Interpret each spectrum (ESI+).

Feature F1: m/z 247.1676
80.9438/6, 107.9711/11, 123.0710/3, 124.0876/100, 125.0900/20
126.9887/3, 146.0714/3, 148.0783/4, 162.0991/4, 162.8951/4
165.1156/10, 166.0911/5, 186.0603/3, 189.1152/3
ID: Composition C12H19N6+; not identified further. This scan alone may not settle the call. tR 8.5 min.
Peaks: 124.0876: C6H10N3+

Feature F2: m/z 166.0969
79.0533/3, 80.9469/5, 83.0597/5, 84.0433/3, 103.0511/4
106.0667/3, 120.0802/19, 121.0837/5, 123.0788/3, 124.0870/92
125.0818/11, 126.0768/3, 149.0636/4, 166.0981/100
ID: Ion C8H12N3O+, likely [M+H]+ of C8H11N3O; structure open. This scan alone may not settle the call. tR 8.2 min.
Peaks: 83.0597: C4H7N2+ (C4H5NO lost); 124.0870: C6H10N3+ (C2H2O lost); 166.0981: C8H12N3O+ (precursor)
Possible structures for C8H11N3O [M+H]+ (probability): N-(2,5-dimethylpyrimidin-4-yl)acetamide, CC(=O)Nc1nc(C)ncc1C (in silico): 7%; N-(4,6-dimethylpyrimidin-2-yl)acetamide, CC(=O)Nc1nc(C)cc(C)n1: 3%; other: 90%

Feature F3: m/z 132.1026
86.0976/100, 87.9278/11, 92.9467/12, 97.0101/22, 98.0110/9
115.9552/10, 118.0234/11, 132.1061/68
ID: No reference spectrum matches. Tentative formulas, best first: C6H14NO2+ (32% of fragment height). Mass differences fit CH2O2 to 86.0976. Small ions: 86.0976 C5H12N+. tR 9.1 min.

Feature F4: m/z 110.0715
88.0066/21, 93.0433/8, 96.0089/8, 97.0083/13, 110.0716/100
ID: Ion C5H8N3+, likely [M+H]+ of C5H7N3; structure open. tR 8.8 min.

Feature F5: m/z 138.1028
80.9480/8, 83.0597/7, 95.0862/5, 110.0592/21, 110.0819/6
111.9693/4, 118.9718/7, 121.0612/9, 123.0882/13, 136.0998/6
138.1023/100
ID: Best ion formula, uncertain: C7H12N3+. This scan alone may not settle the call. tR 8.9 min.

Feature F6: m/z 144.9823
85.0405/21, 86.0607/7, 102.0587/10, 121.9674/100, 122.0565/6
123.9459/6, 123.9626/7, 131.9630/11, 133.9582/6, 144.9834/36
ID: Likely inorganic or metal-containing ion. tR 9.2 min.

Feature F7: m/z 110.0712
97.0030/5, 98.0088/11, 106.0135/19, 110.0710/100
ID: Best ion formula, uncertain: C5H8N3+. This scan alone may not settle the call. tR 8.4 min.

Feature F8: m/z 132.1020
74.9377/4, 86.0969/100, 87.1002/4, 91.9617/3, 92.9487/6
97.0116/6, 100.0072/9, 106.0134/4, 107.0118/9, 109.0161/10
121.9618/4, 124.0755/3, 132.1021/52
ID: [M+H]+ of C6H13NO2; a weak lead is Leucine, CC(C)CC(N)C(=O)O or something close to it. tR 8.6 min.
Peaks: 86.0969: C5H12N+ (CH2O2 lost); 132.1021: C6H14NO2+ (precursor)
Possible structures for C6H13NO2 [M+H]+ (probability): Leucine, CC(C)CC(N)C(=O)O: 50%; Isoleucine, CCC(C)C(N)C(=O)O: 7%; other: 43%

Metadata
Sample origin: Escherichia coli
Mass spectrometer: maXis 4G
Preparation in this study: Direct injection of untreated culture supernatant (no SPE) on a maXis 4G QTOF mass spectrometer.
Sample: method: direct injection, maXis 4G; setting: American Gut bloom isolates; material: culture supernatant; extract: untreated, no SPE
Project: AMG Bloom Attack untreated supernatant
Accession: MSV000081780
